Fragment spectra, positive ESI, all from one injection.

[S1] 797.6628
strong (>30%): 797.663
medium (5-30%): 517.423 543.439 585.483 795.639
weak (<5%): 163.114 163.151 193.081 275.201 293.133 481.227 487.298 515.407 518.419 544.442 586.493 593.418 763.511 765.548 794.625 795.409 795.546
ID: Tentative composition C49H90NaO6+. It comes off at 410 s.

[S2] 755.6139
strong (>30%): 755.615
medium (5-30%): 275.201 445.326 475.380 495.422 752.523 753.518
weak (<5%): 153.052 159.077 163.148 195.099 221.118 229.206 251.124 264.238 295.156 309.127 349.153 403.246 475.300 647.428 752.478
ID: Tentative composition C46H84NaO6+. This scan alone may not settle the call. It comes off at 411 s.

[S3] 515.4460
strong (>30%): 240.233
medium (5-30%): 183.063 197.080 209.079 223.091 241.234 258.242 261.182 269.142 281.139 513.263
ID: Ion formula C34H59O3+; adduct and structure open. Another ion of the same compound would help confirm this. Much of the strong signal is not assigned to this ion. It comes off at 416 s.

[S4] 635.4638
strong (>30%): 357.239 [C21H34NaO3+] 633.456 635.465 [C39H64NaO5+ (precursor)]
medium (5-30%): 315.192 [C18H28NaO3+] 358.242
weak (<5%): 316.193 359.255 [C21H36NaO3+] 375.221 593.420
ID: Likely formula C39H64O5 ([M+Na]+, ion C39H64NaO5+). It comes off at 428 s.

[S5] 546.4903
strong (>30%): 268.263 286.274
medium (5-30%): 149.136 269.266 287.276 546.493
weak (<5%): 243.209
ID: Candidate ion formulas, none certain: C32H68NO3S+ (69% of fragment height). It comes off at 431 s.

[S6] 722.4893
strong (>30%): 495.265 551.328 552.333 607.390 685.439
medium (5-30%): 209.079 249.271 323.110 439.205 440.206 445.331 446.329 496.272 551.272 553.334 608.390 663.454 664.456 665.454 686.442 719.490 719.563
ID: Candidate ion formulas, none certain: C46H64N3O4+ (71% of fragment height). It comes off at 469 s.

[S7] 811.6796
strong (>30%): 811.680 [C50H92NaO6+ (precursor)]
medium (5-30%): 543.435 [C33H60NaO4+] 557.455 809.671
weak (<5%): 279.113 544.449 [C35H60O4+•] 558.462 809.482
ID: Tentative composition C50H92NaO6+. It comes off at 503 s.

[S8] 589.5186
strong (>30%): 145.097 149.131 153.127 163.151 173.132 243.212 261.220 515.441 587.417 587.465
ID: Ion formula C38H69O4+; adduct and structure open. It comes off at 506 s.

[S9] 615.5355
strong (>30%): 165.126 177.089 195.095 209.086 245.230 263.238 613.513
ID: Tentative composition C40H71O4+. Much of the strong signal is not assigned to this ion. It comes off at 515 s.

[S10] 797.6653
strong (>30%): 797.665 [C51H89O6+ (precursor)]
medium (5-30%): 517.426 [C33H57O4+] 795.542
weak (<5%): 543.442 [C35H59O4+] 557.458 [C36H61O4+] 585.487 [C38H65O4+]
ID: Tentative composition C51H89O6+. Likely class: Glycerolipids. It comes off at 521 s.

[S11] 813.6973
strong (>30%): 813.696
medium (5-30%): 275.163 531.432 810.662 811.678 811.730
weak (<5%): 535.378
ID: Tentative composition C52H93O6+. It comes off at 530 s.

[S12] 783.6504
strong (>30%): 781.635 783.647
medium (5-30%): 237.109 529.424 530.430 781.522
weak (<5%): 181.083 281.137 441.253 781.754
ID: Tentative composition C50H87O6+. It comes off at 545 s.

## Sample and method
MS platform: maXis
Study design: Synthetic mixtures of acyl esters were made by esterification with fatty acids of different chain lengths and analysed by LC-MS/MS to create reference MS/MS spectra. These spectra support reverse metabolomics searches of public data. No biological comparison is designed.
Run details: method: LC-MS/MS, maXis Q-ToF, positive mode; run type: standard; material: synthetic acyl ester mixture with fatty acid C18:3
Title: Synthetic mixtures of acyl esters
